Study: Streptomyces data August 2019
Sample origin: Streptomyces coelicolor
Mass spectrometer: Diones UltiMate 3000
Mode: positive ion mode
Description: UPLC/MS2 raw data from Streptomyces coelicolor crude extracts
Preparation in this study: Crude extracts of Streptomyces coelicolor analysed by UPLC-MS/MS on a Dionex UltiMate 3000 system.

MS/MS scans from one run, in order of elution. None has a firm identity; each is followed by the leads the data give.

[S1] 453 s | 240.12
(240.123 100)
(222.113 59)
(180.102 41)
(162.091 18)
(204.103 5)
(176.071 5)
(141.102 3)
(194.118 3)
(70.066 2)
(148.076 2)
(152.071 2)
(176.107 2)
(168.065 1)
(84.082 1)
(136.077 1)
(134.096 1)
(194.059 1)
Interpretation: No confident formula. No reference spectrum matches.

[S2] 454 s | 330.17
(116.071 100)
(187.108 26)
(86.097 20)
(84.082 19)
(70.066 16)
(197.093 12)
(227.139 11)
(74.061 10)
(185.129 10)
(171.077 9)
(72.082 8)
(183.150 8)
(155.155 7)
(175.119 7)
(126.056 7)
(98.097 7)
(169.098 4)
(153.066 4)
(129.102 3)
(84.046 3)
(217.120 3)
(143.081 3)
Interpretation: Fragments with one fitting formula: 155.155 C9H19N2+, 116.071 C5H10NO2+, 98.097 C6H12N+, 86.097 C5H12N+, 84.082 C5H10N+, 74.061 C3H8NO+, 72.082 C4H10N+, 70.066 C4H8N+. Possible markers: 86.097 (leucine or isoleucine immonium), 84.082 (lysine or pipecolate immonium), 70.066 (proline immonium). No confident formula. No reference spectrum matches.

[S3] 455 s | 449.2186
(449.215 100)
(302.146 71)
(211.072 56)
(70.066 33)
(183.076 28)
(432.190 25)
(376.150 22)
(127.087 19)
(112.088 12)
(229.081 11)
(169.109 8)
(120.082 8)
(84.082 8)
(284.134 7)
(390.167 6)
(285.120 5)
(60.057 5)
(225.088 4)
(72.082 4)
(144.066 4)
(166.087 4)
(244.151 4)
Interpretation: Fragments with one fitting formula: 120.082 C8H10N+, 84.082 C5H10N+, 72.082 C4H10N+, 70.066 C4H8N+. Possible markers: 70.066 (proline immonium). No confident formula. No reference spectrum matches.

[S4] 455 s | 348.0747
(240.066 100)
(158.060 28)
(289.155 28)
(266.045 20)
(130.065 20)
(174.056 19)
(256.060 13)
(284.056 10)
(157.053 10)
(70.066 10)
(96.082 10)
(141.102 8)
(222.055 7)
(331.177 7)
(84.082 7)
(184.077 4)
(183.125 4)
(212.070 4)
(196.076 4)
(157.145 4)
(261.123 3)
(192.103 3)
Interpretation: Fragments with one fitting formula: 96.082 C6H10N+, 84.082 C5H10N+, 70.066 C4H8N+. No confident formula. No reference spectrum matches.

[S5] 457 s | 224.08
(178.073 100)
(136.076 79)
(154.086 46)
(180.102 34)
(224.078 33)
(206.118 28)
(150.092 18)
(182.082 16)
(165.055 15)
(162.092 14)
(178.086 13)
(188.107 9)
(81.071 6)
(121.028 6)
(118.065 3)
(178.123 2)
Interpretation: Fragments with one fitting formula: 81.071 C6H9+. No confident formula. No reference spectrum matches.

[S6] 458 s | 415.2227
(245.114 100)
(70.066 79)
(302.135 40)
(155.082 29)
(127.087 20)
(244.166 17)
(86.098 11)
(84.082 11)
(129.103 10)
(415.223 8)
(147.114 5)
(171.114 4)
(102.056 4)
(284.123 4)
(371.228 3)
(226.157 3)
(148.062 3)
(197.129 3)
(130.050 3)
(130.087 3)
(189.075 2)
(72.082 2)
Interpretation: Fragments with one fitting formula: 86.098 C5H12N+, 84.082 C5H10N+, 70.066 C4H8N+. Possible markers: 70.066 (proline immonium). No confident formula. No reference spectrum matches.

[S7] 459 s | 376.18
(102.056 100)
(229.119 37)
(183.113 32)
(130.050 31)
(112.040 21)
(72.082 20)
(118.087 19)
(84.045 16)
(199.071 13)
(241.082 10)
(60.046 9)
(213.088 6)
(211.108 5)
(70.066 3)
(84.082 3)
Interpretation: Fragments with one fitting formula: 118.087 C5H12NO2+, 102.056 C4H8NO2+, 84.045 C4H6NO+, 72.082 C4H10N+, 60.046 C2H6NO+. Possible markers: 84.045 (glutamate or glutamine fragment). No confident formula. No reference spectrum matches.

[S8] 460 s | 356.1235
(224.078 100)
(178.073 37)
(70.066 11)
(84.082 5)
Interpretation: Fragments with one fitting formula: 84.082 C5H10N+, 70.066 C4H8N+. No confident formula. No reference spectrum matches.

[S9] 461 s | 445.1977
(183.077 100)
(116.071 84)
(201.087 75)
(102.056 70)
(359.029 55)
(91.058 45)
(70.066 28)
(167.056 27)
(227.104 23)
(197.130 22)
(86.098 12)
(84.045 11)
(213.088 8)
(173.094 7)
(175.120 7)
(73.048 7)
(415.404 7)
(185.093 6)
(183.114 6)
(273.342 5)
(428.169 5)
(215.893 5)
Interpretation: Fragments with one fitting formula: 116.071 C5H10NO2+, 102.056 C4H8NO2+, 86.098 C5H12N+, 84.045 C4H6NO+, 70.066 C4H8N+. Possible markers: 70.066 (proline immonium). No confident formula. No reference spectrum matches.

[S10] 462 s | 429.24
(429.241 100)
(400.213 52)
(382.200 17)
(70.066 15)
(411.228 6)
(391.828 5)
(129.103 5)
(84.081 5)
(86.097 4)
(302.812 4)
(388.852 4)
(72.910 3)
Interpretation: Fragments with one fitting formula: 86.097 C5H12N+, 84.081 C5H10N+, 70.066 C4H8N+. Possible markers: 70.066 (proline immonium). No confident formula. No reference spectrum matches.

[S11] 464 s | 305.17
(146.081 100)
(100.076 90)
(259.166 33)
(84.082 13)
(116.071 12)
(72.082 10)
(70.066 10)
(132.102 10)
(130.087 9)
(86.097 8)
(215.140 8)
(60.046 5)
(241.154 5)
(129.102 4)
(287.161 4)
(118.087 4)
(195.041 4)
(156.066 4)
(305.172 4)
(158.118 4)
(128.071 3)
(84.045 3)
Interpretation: Fragments with one fitting formula: 146.081 C6H12NO3+, 116.071 C5H10NO2+, 86.097 C5H12N+, 84.082 C5H10N+, 72.082 C4H10N+, 70.066 C4H8N+, 60.046 C2H6NO+. No confident formula. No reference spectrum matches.

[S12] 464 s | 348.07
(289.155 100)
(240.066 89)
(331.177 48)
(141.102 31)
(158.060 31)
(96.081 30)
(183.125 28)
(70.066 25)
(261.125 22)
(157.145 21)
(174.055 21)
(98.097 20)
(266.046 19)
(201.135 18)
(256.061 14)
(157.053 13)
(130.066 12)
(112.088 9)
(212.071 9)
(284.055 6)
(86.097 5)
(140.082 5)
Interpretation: Fragments with one fitting formula: 98.097 C6H12N+, 96.081 C6H10N+, 86.097 C5H12N+, 70.066 C4H8N+. Possible markers: 70.066 (proline immonium). No confident formula. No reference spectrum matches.

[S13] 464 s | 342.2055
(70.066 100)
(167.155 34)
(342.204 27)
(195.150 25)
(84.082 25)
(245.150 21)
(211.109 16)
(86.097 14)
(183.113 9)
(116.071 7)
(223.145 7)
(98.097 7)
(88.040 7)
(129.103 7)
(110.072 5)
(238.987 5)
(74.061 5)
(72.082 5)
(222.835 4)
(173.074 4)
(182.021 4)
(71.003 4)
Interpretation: Fragments with one fitting formula: 116.071 C5H10NO2+, 98.097 C6H12N+, 88.040 C3H6NO2+, 86.097 C5H12N+, 84.082 C5H10N+, 70.066 C4H8N+. Possible markers: 84.082 (lysine or pipecolate immonium), 70.066 (proline immonium). No confident formula. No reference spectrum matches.

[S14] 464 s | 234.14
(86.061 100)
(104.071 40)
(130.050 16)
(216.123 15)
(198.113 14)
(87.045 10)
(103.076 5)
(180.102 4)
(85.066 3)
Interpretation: Fragments with one fitting formula: 86.061 C4H8NO+. No confident formula. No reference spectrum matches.

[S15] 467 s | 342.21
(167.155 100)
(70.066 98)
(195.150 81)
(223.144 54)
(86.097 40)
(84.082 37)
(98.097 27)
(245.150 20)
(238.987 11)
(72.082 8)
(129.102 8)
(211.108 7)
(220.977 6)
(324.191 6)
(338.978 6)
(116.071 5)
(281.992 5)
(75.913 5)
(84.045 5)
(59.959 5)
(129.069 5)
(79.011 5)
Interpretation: Fragments with one fitting formula: 116.071 C5H10NO2+, 98.097 C6H12N+, 86.097 C5H12N+, 84.082 C5H10N+, 84.045 C4H6NO+, 72.082 C4H10N+, 70.066 C4H8N+. Possible markers: 86.097 (leucine or isoleucine immonium), 84.082 (lysine or pipecolate immonium), 70.066 (proline immonium). No confident formula. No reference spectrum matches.

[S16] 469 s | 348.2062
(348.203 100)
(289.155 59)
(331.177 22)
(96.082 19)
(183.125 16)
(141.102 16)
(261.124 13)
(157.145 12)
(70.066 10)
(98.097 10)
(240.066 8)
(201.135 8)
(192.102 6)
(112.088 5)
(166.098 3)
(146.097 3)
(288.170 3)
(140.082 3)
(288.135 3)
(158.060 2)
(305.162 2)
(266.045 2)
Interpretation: Fragments with one fitting formula: 98.097 C6H12N+, 96.082 C6H10N+, 70.066 C4H8N+. Possible markers: 70.066 (proline immonium). No confident formula. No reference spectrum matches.

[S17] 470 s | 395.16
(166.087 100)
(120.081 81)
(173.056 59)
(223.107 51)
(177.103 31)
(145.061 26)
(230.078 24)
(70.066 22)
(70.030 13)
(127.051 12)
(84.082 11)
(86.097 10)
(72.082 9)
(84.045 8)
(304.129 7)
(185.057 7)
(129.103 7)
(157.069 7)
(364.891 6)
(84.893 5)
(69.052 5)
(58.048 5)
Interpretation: Fragments with one fitting formula: 86.097 C5H12N+, 84.082 C5H10N+, 84.045 C4H6NO+, 72.082 C4H10N+, 70.066 C4H8N+, 70.030 C3H4NO+. Possible markers: 70.066 (proline immonium). No confident formula. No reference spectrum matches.

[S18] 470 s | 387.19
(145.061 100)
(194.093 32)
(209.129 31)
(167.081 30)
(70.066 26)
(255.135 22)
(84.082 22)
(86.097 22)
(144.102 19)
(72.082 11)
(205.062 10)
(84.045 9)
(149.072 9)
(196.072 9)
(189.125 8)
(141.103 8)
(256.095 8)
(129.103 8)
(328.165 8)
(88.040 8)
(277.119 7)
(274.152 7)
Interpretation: Fragments with one fitting formula: 88.040 C3H6NO2+, 86.097 C5H12N+, 84.082 C5H10N+, 84.045 C4H6NO+, 72.082 C4H10N+, 70.066 C4H8N+. Possible markers: 86.097 (leucine or isoleucine immonium), 84.082 (lysine or pipecolate immonium), 70.066 (proline immonium). No confident formula. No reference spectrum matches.

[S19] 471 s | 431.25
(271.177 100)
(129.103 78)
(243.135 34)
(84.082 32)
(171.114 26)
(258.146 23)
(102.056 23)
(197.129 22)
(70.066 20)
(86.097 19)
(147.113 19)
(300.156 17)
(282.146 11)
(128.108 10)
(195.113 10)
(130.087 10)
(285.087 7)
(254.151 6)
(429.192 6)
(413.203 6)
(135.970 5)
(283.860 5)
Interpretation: Fragments with one fitting formula: 102.056 C4H8NO2+, 86.097 C5H12N+, 84.082 C5H10N+, 70.066 C4H8N+. Possible markers: 86.097 (leucine or isoleucine immonium), 84.082 (lysine or pipecolate immonium), 70.066 (proline immonium). No confident formula. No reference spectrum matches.

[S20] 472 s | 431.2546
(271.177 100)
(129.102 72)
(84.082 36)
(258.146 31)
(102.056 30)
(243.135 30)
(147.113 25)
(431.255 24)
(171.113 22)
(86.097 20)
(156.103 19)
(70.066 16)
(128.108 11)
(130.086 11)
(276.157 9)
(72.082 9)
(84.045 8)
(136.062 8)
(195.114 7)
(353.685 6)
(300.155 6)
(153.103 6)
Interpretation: Fragments with one fitting formula: 102.056 C4H8NO2+, 86.097 C5H12N+, 84.082 C5H10N+, 84.045 C4H6NO+, 72.082 C4H10N+, 70.066 C4H8N+. Possible markers: 86.097 (leucine or isoleucine immonium), 84.082 (lysine or pipecolate immonium), 70.066 (proline immonium). No confident formula. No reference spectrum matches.

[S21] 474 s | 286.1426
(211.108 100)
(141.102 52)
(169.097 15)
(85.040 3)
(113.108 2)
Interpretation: No confident formula. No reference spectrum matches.

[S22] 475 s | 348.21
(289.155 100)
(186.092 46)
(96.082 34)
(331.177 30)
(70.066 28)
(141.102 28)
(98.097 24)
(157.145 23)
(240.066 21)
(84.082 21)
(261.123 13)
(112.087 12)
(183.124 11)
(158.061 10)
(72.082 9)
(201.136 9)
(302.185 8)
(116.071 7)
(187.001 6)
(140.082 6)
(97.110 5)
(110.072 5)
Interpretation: Fragments with one fitting formula: 116.071 C5H10NO2+, 98.097 C6H12N+, 96.082 C6H10N+, 84.082 C5H10N+, 72.082 C4H10N+, 70.066 C4H8N+. Possible markers: 84.082 (lysine or pipecolate immonium), 70.066 (proline immonium). No confident formula. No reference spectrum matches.
